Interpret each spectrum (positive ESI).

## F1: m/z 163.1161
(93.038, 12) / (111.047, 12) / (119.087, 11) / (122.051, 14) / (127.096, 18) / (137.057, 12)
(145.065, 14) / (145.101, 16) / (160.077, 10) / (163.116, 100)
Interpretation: Tentative composition C8H19OS+. A better scan would help confirm this. Elutes at 241 s.

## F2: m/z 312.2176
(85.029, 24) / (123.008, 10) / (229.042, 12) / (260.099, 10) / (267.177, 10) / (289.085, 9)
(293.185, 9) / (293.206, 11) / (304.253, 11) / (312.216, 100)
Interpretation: Tentative composition C17H30NO4+. Elutes at 242 s.

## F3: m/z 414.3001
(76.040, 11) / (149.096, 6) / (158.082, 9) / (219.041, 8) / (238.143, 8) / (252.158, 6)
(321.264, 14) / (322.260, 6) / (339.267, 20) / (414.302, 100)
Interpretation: Ion formula C26H40NO3+; adduct and structure open. Elutes at 243 s.

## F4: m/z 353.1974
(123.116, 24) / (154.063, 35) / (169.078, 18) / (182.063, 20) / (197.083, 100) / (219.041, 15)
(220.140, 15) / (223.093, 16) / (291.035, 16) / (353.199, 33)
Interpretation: Tentative composition C19H29O6+. A better scan would help confirm this. Much of the strong signal is not assigned to this ion. Elutes at 244 s.

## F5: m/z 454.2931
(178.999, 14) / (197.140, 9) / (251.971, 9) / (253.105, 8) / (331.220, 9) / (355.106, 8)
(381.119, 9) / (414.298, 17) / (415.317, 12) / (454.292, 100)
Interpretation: Ion formula C26H41NNaO4+; adduct and structure open. This ion alone may not settle the call. Elutes at 244 s.

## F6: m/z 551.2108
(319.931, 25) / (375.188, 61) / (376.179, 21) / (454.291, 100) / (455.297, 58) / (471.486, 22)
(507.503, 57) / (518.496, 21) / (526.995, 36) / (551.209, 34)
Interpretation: Tentative composition C25H36NaO12+. A better scan would help confirm this. Much of the strong signal is not assigned to this ion. Elutes at 244 s.

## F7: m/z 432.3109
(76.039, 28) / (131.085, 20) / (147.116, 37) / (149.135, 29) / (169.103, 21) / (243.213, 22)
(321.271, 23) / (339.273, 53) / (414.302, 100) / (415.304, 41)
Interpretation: Ion formula C26H42NO4+; adduct and structure open. Much of the strong signal is not assigned to this ion. Elutes at 244 s.

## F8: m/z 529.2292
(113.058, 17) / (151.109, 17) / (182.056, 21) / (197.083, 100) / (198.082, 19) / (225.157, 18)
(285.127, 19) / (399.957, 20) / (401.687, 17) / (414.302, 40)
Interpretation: Tentative composition C25H37O12+. This ion alone may not settle the call. Much of the strong signal is not assigned to this ion. Elutes at 244 s.

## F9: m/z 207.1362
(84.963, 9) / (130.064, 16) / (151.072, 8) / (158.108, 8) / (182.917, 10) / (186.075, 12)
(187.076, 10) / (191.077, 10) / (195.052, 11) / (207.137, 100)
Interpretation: Tentative composition C11H20NaO2+. This ion alone may not settle the call. Elutes at 246 s.

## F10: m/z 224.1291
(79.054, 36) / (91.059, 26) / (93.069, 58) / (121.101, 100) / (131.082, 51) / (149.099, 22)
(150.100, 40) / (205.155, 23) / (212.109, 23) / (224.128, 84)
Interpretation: Ion formula C12H18NO3+; adduct and structure open. Much of the strong signal is not assigned to this ion. Elutes at 248 s.

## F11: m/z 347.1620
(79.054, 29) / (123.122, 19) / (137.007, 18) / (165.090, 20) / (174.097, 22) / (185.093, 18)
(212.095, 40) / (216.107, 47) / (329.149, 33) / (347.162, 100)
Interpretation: Ion formula C18H23N2O5+; adduct and structure open. A better scan would help confirm this. Elutes at 250 s.

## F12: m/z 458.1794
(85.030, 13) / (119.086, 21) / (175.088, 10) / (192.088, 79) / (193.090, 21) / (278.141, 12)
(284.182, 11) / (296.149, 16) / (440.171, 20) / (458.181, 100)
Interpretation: Tentative composition C20H24N7O6+. Elutes at 250 s.
Ranked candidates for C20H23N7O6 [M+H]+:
5-Methyldihydrofolic acid, CN1C(CNc2ccc(C(=O)NC(CCC(=O)O)C(=O)O)cc2)=CNc2[nH]c(N)nc(=O)c21, p=0.39
not listed, p=0.61
Peak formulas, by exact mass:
458.181 C20H24N7O6+ precursor
440.171 C20H22N7O5+
175.088 C10H11N2O+
119.086 C9H11+
85.030 C4H5O2+

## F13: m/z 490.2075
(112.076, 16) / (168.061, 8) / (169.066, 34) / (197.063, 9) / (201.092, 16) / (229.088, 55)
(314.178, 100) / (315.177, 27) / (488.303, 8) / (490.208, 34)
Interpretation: Ion C25H32NO9+, likely [M+H]+ of C25H31NO9; structure open. Elutes at 250 s.
Ranked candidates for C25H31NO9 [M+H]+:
COc1cc(C=CC=CC=CC(=O)N2CCCCC2)ccc1OC1OC(C(=O)O)C(O)C(O)C1O (in silico), p=0.15
not listed, p=0.85
Peak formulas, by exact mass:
490.208 C25H32NO9+ precursor
315.177 C23H23O+
314.178 C19H24NO3+
229.088 C14H13O3+
201.092 C13H13O2+
169.066 C12H9O+
112.076 C6H10NO+

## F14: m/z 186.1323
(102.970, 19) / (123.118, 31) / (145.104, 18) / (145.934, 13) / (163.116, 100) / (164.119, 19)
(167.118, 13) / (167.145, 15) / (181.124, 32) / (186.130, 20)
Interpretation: By mass alone: 123.118 C9H15+. No confident formula. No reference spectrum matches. Elutes at 251 s.

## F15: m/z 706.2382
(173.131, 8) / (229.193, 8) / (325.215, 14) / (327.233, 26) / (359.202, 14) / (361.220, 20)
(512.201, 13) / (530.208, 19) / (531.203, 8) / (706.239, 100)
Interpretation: Losses from the precursor: C6H8O6 to 530.208. No confident formula. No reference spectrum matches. Elutes at 253 s.

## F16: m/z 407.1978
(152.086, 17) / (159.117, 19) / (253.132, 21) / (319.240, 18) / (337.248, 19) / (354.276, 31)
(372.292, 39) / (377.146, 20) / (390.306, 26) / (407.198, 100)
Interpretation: Tentative composition C24H27N2O4+. A better scan would help confirm this. Much of the strong signal is not assigned to this ion. Elutes at 253 s.

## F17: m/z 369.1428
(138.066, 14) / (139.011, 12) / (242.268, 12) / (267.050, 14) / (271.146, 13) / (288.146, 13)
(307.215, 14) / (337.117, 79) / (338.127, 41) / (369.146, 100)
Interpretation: Tentative composition C18H22N2NaO5+. This ion alone may not settle the call. Elutes at 253 s.
Peak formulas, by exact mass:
369.146 C18H22N2NaO5+ precursor
337.117 C17H18N2NaO4+
271.146 C16H19N2O2+
139.011 C3H4N2NaO3+

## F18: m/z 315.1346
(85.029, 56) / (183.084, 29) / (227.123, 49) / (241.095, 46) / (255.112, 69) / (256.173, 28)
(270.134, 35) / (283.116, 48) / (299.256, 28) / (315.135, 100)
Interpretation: Ion C17H19N2O4+, likely [M+H]+ of C17H18N2O4; structure open. Elutes at 254 s.

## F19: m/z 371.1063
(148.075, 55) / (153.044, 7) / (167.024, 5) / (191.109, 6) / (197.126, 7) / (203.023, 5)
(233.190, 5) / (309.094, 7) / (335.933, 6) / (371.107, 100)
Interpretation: Tentative composition C19H19N2O4S+. A better scan would help confirm this. Elutes at 256 s.
Peak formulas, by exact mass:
371.107 C19H19N2O4S+ precursor
148.075 C9H10NO+

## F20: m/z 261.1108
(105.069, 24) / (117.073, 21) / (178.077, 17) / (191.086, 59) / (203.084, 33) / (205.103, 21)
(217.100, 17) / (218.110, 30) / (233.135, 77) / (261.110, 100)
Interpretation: No confident formula. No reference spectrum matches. Elutes at 256 s.

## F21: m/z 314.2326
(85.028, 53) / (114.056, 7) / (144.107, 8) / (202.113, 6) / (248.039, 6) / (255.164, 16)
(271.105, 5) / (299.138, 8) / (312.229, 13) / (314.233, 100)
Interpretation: Tentative composition C17H32NO4+. Class: Fatty Acyls. Elutes at 257 s.
Peak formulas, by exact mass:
314.233 C17H32NO4+ precursor
114.056 C5H8NO2+
85.028 C4H5O2+

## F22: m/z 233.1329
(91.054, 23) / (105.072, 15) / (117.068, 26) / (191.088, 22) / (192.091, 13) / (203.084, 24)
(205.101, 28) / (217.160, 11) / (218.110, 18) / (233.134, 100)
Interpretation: Tentative composition C18H17+. The call may need more than this one scan. Elutes at 257 s.

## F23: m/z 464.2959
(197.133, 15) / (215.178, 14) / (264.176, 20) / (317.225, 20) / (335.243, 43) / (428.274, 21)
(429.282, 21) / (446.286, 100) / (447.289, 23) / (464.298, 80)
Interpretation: Losses from the precursor: H2O to 446.286, 2 H2O to 428.274. Ranked ion formulas (unconfirmed): C25H42N3O3S+ (84% of fragment height). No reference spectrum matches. Elutes at 258 s.

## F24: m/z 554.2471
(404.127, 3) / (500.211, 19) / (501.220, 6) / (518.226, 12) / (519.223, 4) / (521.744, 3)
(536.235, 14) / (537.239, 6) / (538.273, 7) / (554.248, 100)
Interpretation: Losses from the precursor: H2O to 536.235, 2 H2O to 518.226. No confident formula. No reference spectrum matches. Elutes at 260 s.

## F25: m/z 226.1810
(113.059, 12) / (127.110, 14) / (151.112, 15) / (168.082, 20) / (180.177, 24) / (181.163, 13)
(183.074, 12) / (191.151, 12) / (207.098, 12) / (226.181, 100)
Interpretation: Tentative composition C13H24NO2+. Much of the strong signal is not assigned to this ion. Elutes at 266 s.

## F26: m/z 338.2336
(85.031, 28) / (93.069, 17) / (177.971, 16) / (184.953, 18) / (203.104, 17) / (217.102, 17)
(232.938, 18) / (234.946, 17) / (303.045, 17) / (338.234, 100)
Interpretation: Tentative composition C19H32NO4+. A better scan would help confirm this. Much of the strong signal is not assigned to this ion. Elutes at 268 s.

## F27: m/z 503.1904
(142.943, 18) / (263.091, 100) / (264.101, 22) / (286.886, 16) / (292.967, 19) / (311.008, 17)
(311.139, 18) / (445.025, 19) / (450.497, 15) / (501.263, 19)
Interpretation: Tentative composition C24H32NaO10+. Much of the strong signal is not assigned to this ion. Elutes at 273 s.

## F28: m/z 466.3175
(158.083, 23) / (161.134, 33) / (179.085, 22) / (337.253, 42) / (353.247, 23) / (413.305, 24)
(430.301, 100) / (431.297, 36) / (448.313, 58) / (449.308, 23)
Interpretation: Ion formula C26H44NO6+; adduct and structure open. Elutes at 273 s.

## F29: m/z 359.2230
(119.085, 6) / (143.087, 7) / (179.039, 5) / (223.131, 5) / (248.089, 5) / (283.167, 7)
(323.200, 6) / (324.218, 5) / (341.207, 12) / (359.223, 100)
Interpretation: Tentative composition C22H31O4+. Elutes at 274 s.

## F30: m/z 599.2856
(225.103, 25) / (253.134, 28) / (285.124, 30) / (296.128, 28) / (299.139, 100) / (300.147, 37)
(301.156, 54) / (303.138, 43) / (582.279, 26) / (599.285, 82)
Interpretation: Tentative composition C34H39N4O6+. A better scan would help confirm this. Elutes at 274 s.
Ranked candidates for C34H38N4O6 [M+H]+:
CN1CCC23c4c5ccc(O)c4OC2C(=NN=C2CCC4(O)C6Cc7ccc(O)c8c7C4(CCN6C)C2O8)CCC3(O)C1C5, p=0.15
C=CC1=C(C)C(=O)NC1=Cc1[nH]c(Cc2[nH]c(C=C3NC(=O)C(C)=C3C=C)c(C)c2CCC(=O)OC)c(CCC(=O)O)c1C, p=0.04
C=CC1=C(C)C(=O)NC1=Cc1[nH]c(C(C)c2[nH]c(C=C3NC(=O)C(C)=C3C=C)c(C)c2CCC(=O)O)c(CCC(=O)O)c1C, p=0.03
C=CC1=C(C)C(=Cc2[nH]c(Cc3[nH]c(C=C4NC(=O)C(C=C)=C4C)c(C)c3CCC(=O)OC)c(CCC(=O)O)c2C)NC1=O, p=0.03
not listed, p=0.75
Peak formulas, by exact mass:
599.285 C34H39N4O6+ precursor
303.138 C21H19O2+
301.156 C17H21N2O3+
300.147 C14H22NO6+
299.139 C17H19N2O3+
296.128 C18H18NO3+
285.124 C16H17N2O3+
253.134 C16H17N2O+
225.103 C14H13N2O+

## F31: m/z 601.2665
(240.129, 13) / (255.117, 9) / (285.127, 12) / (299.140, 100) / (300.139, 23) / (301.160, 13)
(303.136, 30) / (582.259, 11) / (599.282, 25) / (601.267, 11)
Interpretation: Tentative composition C33H37N4O7+. Class: Tetrapyrroles and derivatives. Elutes at 275 s.
Peak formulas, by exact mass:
601.267 C33H37N4O7+ precursor
303.136 C16H19N2O4+
301.160 C22H21O+
300.139 C21H18NO+
299.140 C17H19N2O3+
285.127 C21H17O+
255.117 C20H15+

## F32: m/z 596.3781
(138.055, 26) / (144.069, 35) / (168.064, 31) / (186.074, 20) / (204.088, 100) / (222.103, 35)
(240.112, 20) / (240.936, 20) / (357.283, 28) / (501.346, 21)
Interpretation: Tentative composition C32H54NO9+. Elutes at 276 s.
Ranked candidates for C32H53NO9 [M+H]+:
CC(=O)NC1C(OC2CCC3(C)C(C2)CC(O)C2C3CCC3(C)C(C(C)CCC(=O)O)CCC23)OC(CO)C(O)C1O, p=0.22
CC(=O)NC1C(OC2CCC3(C)C(CCC4C3CC(O)C3(C)C(C(C)CCC(=O)O)CCC43)C2)OC(CO)C(O)C1O, p=0.08
CC(=O)NC1C(OC2CCC3(C)C(C2)C(O)CC2C4CCC(C(C)CCC(=O)O)C4(C)CCC23)OC(CO)C(O)C1O, p=0.08
CC(=O)NC1C(OC2CC3CC(O)CCC3(C)C3CCC4(C)C(C(C)CCC(=O)O)CCC4C23)OC(CO)C(O)C1O, p=0.05
CC(=O)NC1C(OC2CC3C4CCC(C(C)CCC(=O)O)C4(C)CCC3C3(C)CCC(O)CC23)OC(CO)C(O)C1O, p=0.05
not listed, p=0.52
Peak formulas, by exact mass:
501.346 C27H49O8+
357.283 C24H37O2+
204.088 C8H14NO5+
138.055 C7H8NO2+

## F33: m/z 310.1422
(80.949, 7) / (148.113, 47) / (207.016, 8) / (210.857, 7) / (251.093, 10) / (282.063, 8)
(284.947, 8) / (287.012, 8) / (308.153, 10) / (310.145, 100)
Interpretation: Tentatively Fluoxetine, CNCCC(Oc1ccc(C(F)(F)F)cc1)c1ccccc1 (C17H18F3NO, [M+H]+). Elutes at 277 s.

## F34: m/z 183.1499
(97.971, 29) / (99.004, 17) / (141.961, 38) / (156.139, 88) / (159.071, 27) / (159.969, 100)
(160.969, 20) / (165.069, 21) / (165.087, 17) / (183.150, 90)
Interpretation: Ion formula C10H19N2O+; adduct and structure open. A better scan would help confirm this. Much of the strong signal is not assigned to this ion. Elutes at 281 s.

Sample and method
Organism or sample type: Homo sapiens
Acquired on: maXis 4G
Preparation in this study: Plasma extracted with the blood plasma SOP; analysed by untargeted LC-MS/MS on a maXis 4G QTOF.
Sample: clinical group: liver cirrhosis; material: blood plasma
Title: Nobel twin study blood plasma
Tags: blood, serum, twins, NAFLD, Cirrhosis
